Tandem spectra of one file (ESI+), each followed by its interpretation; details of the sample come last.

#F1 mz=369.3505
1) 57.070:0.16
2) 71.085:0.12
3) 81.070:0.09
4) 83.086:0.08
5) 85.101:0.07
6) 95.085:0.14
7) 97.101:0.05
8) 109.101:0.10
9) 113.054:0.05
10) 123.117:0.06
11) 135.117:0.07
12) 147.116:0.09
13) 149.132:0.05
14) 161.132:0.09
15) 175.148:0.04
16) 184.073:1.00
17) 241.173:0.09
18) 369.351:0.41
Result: By mass alone: 161.132 C12H17+, 147.116 C11H15+, 135.117 C10H15+, 123.117 C9H15+, 109.101 C8H13+, 97.101 C7H13+, 95.085 C7H11+, 85.101 C6H13+, 83.086 C6H11+, 81.070 C6H9+, 71.085 C5H11+, 57.070 C4H9+. RT 14.0 min.

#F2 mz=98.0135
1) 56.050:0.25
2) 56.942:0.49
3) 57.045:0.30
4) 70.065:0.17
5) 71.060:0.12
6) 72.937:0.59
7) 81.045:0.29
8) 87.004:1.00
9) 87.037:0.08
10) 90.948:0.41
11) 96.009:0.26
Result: Unknown. RT 14.1 min.

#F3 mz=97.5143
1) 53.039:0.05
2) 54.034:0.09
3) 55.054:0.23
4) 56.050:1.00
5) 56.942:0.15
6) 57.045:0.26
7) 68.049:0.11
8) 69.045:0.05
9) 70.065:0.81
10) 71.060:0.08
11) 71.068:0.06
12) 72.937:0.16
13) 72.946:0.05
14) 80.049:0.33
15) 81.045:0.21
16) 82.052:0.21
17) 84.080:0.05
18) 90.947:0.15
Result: No annotation. RT 14.2 min.

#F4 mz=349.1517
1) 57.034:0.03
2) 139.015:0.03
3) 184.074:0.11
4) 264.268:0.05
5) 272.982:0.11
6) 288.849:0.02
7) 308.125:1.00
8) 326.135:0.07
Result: Ranked ion formulas (unconfirmed): C19H22N2NaO3+ 0.09. RT 14.0 min.

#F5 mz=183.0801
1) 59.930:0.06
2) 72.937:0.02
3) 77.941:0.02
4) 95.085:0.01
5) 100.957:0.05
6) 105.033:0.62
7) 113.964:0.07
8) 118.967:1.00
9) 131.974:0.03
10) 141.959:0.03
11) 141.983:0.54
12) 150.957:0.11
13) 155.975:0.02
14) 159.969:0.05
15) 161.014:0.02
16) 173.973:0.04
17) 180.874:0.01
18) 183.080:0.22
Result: Ion formula C13H11O+; adduct and structure open. Much of the strong signal is not assigned to this ion. RT 14.2 min.

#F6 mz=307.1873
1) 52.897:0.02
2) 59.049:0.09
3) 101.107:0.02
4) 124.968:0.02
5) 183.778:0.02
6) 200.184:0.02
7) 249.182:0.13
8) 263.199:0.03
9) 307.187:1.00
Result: By mass alone: 101.107 C5H13N2+, 59.049 C3H7O+. RT 14.2 min.

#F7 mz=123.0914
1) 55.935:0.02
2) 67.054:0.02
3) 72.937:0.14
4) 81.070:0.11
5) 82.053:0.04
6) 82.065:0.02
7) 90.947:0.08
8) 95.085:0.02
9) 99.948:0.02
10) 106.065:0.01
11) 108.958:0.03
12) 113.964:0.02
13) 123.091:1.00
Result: Tentative composition C7H11N2+. RT 14.1 min.

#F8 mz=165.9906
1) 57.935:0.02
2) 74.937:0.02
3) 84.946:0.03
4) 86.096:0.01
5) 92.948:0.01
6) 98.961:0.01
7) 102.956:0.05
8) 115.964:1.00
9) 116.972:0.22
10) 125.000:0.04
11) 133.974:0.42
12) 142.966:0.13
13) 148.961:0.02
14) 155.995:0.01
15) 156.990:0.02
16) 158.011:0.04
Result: Reads as inorganic or metal-containing ion. Confidence 0.80. RT 14.0 min.

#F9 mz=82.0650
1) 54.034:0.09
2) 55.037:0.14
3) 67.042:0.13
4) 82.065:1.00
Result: Likely formula C5H7N ([M+H]+, ion C5H8N+). Confidence 0.91. RT 14.5 min.
Fragment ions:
- 54.034: C3H4N+
- 82.065: C5H8N+ (precursor)

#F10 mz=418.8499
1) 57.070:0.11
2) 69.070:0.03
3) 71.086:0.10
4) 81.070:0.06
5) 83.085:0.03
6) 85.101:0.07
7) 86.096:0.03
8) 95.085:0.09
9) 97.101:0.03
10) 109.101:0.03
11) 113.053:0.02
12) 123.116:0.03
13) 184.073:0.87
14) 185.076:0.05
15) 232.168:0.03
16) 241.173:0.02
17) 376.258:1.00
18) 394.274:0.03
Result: By mass alone: 95.085 C7H11+, 85.101 C6H13+, 81.070 C6H9+, 71.086 C5H11+, 57.070 C4H9+. RT 14.0 min.

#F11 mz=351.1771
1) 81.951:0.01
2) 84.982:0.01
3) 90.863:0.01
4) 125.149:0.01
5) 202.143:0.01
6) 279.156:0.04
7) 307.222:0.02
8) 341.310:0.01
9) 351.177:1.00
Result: Tentative composition C17H28NaO6+. RT 14.5 min.

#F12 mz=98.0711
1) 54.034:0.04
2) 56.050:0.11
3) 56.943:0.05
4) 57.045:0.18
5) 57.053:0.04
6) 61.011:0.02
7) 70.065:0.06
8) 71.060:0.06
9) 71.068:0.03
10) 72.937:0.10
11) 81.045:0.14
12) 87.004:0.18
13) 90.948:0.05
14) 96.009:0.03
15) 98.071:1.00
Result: Ion formula C4H8N3+; adduct and structure open. Another ion of the same compound would help confirm this. RT 14.1 min.

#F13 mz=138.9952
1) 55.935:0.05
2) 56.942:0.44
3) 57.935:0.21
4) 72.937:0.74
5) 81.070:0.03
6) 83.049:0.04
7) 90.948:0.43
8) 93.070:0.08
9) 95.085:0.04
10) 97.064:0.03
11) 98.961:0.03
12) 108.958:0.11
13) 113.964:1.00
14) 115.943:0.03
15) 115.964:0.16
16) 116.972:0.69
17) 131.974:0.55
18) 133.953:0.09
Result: Reads as inorganic or metal-containing ion. Confidence 0.80. RT 14.0 min.

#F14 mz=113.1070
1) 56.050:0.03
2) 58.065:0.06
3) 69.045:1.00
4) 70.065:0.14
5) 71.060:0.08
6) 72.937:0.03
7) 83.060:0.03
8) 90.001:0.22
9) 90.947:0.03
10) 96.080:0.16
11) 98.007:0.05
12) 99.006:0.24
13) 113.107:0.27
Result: Likely formula C6H12N2 ([M+H]+, ion C6H13N2+). Confidence 0.88. RT 14.3 min.
Fragment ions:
- 58.065: C3H8N+
- 69.045: C3H5N2+
- 70.065: C4H8N+
- 71.060: C3H7N2+
- 96.080: C6H10N+
- 113.107: C6H13N2+ (precursor)

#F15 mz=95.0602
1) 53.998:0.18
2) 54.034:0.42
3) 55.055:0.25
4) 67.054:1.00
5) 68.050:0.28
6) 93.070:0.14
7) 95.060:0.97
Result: Ion formula C5H7N2+; adduct and structure open. RT 14.1 min.

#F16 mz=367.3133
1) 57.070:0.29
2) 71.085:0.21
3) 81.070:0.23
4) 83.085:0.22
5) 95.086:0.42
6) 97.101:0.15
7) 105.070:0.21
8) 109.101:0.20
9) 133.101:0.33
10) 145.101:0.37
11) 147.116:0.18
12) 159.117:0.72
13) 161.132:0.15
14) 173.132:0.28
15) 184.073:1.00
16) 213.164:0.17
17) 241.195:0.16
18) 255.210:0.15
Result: By mass alone: 161.132 C12H17+, 159.117 C12H15+, 147.116 C11H15+, 145.101 C11H13+, 133.101 C10H13+, 109.101 C8H13+, 105.070 C8H9+, 97.101 C7H13+, 95.086 C7H11+, 83.085 C6H11+, 81.070 C6H9+, 71.085 C5H11+, 57.070 C4H9+. RT 14.1 min.

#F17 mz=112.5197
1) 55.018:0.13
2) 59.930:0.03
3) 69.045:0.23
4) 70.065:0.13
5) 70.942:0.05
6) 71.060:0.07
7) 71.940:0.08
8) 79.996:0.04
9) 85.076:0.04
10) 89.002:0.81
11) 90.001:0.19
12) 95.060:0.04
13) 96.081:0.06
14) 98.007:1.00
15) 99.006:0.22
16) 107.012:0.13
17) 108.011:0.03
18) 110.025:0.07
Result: Not annotated. RT 14.1 min.

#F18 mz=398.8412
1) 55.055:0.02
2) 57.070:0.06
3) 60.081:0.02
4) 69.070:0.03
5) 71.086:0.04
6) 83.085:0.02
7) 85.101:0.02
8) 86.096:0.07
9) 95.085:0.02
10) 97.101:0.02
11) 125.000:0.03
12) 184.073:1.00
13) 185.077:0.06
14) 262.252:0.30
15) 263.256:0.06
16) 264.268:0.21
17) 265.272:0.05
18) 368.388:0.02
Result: By mass alone: 86.096 C5H12N+, 57.070 C4H9+. RT 14.1 min.

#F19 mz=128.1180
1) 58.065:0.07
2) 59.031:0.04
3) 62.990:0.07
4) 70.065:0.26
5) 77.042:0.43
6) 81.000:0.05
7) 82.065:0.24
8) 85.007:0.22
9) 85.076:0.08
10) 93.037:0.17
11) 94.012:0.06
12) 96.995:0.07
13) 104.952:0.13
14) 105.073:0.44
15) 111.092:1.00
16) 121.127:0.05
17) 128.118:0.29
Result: Ion formula C6H14N3+; adduct and structure open. A better scan would help confirm this. Confidence 0.95. RT 14.1 min.
Fragment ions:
- 58.065: C3H8N+
- 70.065: C4H8N+
- 82.065: C5H8N+
- 85.076: C4H9N2+
- 111.092: C6H11N2+
- 128.118: C6H14N3+ (precursor)

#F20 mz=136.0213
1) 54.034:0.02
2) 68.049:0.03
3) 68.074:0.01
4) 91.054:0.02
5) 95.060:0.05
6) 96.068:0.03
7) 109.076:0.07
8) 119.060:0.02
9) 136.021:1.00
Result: Tentative composition C7H6NS+. RT 14.4 min.

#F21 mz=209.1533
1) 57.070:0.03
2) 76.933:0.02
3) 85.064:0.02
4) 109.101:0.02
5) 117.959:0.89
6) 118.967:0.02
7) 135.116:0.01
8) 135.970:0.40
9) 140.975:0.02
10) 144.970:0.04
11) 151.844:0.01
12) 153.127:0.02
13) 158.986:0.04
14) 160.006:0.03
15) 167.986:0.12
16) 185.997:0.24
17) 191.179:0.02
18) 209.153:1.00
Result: Tentative composition C13H21O2+. The call may need more than this one scan. Much of the strong signal is not assigned to this ion. RT 14.1 min.

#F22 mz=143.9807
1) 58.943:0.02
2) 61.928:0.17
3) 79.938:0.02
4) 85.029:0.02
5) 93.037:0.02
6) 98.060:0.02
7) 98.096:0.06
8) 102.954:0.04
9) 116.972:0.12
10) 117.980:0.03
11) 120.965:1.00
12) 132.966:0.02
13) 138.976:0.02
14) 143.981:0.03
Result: Reads as inorganic or metal-containing ion. A better scan would help confirm this. Confidence 0.78. RT 14.0 min.

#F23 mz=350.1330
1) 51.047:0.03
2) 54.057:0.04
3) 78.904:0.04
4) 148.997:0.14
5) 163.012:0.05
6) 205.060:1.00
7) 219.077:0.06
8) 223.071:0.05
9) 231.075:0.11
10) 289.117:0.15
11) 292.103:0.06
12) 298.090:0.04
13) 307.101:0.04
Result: Ranked ion formulas (unconfirmed): C12H26NNaO7P+ 0.41. RT 14.3 min.

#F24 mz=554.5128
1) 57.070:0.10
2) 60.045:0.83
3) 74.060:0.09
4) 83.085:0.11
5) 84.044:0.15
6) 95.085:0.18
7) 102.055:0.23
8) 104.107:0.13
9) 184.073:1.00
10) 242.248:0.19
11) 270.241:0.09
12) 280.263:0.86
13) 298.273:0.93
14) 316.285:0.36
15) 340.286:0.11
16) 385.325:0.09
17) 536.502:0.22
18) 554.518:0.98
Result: Precursor loses H2O to 536.502. By mass alone: 104.107 C5H14NO+, 102.055 C4H8NO2+, 95.085 C7H11+, 84.044 C4H6NO+, 83.085 C6H11+, 74.060 C3H8NO+, 60.045 C2H6NO+, 57.070 C4H9+. RT 14.0 min.

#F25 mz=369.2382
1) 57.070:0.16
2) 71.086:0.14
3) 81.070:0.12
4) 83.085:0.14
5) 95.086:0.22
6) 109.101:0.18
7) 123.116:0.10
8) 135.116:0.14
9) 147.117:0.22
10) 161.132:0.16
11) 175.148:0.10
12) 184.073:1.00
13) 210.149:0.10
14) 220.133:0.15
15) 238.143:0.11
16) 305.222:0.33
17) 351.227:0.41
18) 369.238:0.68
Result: Precursor loses H2O to 351.227, CH2O2 + H2O to 305.222. By mass alone: 161.132 C12H17+, 147.117 C11H15+, 135.116 C10H15+, 123.116 C9H15+, 109.101 C8H13+, 95.086 C7H11+, 83.085 C6H11+, 81.070 C6H9+, 71.086 C5H11+, 57.070 C4H9+. RT 14.1 min.

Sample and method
Organism or sample type: Homo sapiens
Method: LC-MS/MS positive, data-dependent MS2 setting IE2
Material: plasma (reference material SRM 1950)
Data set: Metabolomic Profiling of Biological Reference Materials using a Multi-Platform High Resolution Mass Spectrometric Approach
Keywords: Metabolomics, Biofluid
